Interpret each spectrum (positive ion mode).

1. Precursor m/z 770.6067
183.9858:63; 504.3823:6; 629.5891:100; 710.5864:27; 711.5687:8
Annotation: Best ion formula, uncertain: C44H85NO7P+. This scan alone may not settle the call. Retention 3469 s.
Peak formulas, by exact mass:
m/z 504.3823 C27H55NO5P+
m/z 629.5891 C42H77O3+ loss of C2H8NO4P
m/z 710.5864 C42H81NO5P+ loss of C2H4O2
m/z 711.5687 C42H80O6P+ loss of C2H5NO

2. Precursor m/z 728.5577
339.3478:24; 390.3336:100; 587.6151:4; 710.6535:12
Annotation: Best ion formula, uncertain: C41H79NO7P+. Retention 3471 s.

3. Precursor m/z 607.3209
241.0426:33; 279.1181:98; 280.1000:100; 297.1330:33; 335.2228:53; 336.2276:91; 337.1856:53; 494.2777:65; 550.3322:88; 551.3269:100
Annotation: Best ion formula, uncertain: C33H51O6P2+. The selected precursor is its M+2 isotope peak. Retention 3472 s.

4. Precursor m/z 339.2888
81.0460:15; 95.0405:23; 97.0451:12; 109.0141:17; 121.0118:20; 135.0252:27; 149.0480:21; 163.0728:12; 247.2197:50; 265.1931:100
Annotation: The ion is C21H39O3+. This scan alone may not settle the call. Some main peaks are unassigned, so the spectrum may be mixed. Retention 3473 s.

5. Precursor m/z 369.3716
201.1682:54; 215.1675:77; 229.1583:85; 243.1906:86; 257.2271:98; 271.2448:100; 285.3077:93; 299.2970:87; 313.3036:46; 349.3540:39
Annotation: Best ion formula, uncertain: C24H49O2+. Some main peaks are unassigned, so the spectrum may be mixed. Retention 3479 s.

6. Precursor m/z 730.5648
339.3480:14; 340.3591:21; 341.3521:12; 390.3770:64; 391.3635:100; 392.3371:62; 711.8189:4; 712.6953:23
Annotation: Best ion formula, uncertain: C41H79NO7P+. The selected precursor is its M+2 isotope peak. Retention 3482 s.

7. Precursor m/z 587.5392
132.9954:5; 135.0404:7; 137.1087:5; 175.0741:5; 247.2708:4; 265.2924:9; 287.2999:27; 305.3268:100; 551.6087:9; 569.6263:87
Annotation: Best ion formula, uncertain: C39H71O3+. This scan alone may not settle the call. Some main peaks are unassigned, so the spectrum may be mixed. Retention 3483 s.

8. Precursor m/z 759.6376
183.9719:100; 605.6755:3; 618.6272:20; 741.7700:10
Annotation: Best ion formula, uncertain: C43H88N2O6P+. This scan alone may not settle the call. Some main peaks are unassigned, so the spectrum may be mixed. Retention 3484 s.

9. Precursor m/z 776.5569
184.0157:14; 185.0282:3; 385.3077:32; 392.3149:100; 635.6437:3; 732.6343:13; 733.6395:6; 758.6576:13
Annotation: Tentatively the lipid PE 40:5 (C45H80NO8P, [M+H-H2O]+). This scan alone may not settle the call. Retention 3486 s.
Peak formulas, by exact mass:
m/z 184.0157 C7H7NO3P+
m/z 392.3149 C24H42NO3+

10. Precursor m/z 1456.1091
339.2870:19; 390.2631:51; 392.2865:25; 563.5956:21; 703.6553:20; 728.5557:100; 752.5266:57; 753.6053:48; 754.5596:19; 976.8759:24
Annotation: Best ion formula, uncertain: C82H157N2O14P2+. Another ion of the same compound would help confirm this. Some main peaks are unassigned, so the spectrum may be mixed. Retention 3487 s.

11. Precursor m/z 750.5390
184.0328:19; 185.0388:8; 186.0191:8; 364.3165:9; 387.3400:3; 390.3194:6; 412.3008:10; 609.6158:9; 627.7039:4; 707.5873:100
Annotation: The ion is C41H78NNaO7P+. This scan alone may not settle the call. Some main peaks are unassigned, so the spectrum may be mixed. Retention 3487 s.

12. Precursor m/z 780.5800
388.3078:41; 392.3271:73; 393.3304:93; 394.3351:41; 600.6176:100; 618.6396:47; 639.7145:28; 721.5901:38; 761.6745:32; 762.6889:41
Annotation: The ion is C45H81NO7P+. The selected precursor is its M+2 isotope peak. Retention 3500 s.

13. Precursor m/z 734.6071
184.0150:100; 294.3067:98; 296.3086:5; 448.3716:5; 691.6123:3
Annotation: Tentatively the lipid PC O-33:0 (C41H84NO7P, [M+H]+). This scan alone may not settle the call. Retention 3501 s.
Peak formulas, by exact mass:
m/z 184.0150 C7H7NO3P+

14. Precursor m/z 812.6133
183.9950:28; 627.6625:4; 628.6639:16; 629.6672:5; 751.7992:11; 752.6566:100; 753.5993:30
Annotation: Best ion formula, uncertain: C46H87NO8P+. This scan alone may not settle the call. Some main peaks are unassigned, so the spectrum may be mixed. Retention 3507 s.

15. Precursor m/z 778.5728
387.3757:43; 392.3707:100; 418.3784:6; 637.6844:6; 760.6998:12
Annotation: The ion is C45H81NO7P+. This scan alone may not settle the call. Some main peaks are unassigned, so the spectrum may be mixed. Retention 3512 s.

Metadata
Sample origin: Homo sapiens
Acquired on: LTQ Orbitrap Velos
Sample metadata: method: lipidomics, positive mode; material: Calu-3 2B4 cells; time: 12 hours; treatment: MERS-CoV expressing RFP infection
Study: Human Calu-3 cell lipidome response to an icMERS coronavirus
